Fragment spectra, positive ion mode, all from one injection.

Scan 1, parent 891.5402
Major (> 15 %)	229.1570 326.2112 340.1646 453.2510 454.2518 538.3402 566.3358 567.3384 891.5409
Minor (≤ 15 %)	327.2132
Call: Tentative composition C42H71N10O11+. This scan alone may not settle the call. Retention 226 s.

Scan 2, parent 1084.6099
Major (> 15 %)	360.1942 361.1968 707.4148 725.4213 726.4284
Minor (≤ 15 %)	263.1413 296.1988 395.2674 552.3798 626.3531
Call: [M+H]+ of C52H81N11O14; a weak lead is CC(C)C(NC(=O)C(NC(=O)C1CCCN1C(=O)C(NC(=O)C(CCC(N)=O)NC(=O)C(N)C(C)O)C(C)O)C(C)C)C(=O)NC(C(=O)N1CCCC1C(=O)N1CCCC1C(=O)NC(Cc1ccccc1)C(=O)O)C(C)C or something close to it. Class: Carboxylic acids and derivatives. Retention 243 s.
Possible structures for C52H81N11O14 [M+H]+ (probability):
CC(C)C(NC(=O)C(NC(=O)C1CCCN1C(=O)C(NC(=O)C(CCC(N)=O)NC(=O)C(N)C(C)O)C(C)O)C(C)C)C(=O)NC(C(=O)N1CCCC1C(=O)N1CCCC1C(=O)NC(Cc1ccccc1)C(=O)O)C(C)C (15%)
not listed (85%)

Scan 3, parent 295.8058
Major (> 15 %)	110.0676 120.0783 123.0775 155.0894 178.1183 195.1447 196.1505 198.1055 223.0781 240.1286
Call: No annotation. Retention 291 s.

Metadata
Source given for the study: environmental samples
Mass spectrometer: maXis
Preparation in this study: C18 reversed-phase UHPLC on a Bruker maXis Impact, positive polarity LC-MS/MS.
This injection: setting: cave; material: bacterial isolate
Project: Cave Bacteria Metabolic Profiling
